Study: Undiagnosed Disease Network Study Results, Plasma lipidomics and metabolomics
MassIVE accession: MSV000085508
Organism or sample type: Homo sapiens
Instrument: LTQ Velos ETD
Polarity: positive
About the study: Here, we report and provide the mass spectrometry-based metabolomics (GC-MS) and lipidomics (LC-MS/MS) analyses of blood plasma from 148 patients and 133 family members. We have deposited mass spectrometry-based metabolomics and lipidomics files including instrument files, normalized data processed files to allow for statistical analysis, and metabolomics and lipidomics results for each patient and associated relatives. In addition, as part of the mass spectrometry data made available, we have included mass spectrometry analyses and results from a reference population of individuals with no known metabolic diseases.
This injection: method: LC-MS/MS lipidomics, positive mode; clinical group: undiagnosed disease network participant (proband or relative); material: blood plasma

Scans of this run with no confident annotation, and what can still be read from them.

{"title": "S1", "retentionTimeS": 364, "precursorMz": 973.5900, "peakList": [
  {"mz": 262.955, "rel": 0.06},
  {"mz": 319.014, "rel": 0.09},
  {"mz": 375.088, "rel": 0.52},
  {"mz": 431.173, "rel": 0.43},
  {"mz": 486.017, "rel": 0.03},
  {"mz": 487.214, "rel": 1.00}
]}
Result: Best ion formula, uncertain: C58H87O8P2+. This scan alone may not settle the call. Estimated probability 0.79.
Peak assignments: 487.214 C27H37O4P2+ | 431.173 C20H33O6P2+ | 319.014 C11H13O7P2+
Possible structures for C29H43O4P [2M+H]+ (probability): CC(C)(C)c1cc2c(c(C(C)(C)C)c1)OP(=O)(O)Oc1c(cc(C(C)(C)C)cc1C(C)(C)C)C2, p=30% | other, p=70%

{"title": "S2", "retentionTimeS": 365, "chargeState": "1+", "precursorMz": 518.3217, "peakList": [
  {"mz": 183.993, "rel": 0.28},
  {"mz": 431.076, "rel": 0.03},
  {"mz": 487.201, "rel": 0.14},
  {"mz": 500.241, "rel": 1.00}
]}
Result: The ion is C26H49NO7P+. This scan alone may not settle the call. Some main peaks are unassigned, so the spectrum may be mixed.

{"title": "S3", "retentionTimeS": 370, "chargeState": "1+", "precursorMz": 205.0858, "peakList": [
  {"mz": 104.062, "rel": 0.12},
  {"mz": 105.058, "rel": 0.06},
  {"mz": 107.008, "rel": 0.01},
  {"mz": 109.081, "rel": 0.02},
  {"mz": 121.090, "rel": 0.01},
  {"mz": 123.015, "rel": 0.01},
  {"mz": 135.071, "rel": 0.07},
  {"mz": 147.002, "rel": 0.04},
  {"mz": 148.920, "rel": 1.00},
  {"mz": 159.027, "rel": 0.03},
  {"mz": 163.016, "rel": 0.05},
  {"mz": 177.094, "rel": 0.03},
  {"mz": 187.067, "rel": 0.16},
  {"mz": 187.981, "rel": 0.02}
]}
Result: Best ion formula, uncertain: C12H13O3+. This scan alone may not settle the call. Some main peaks are unassigned, so the spectrum may be mixed.
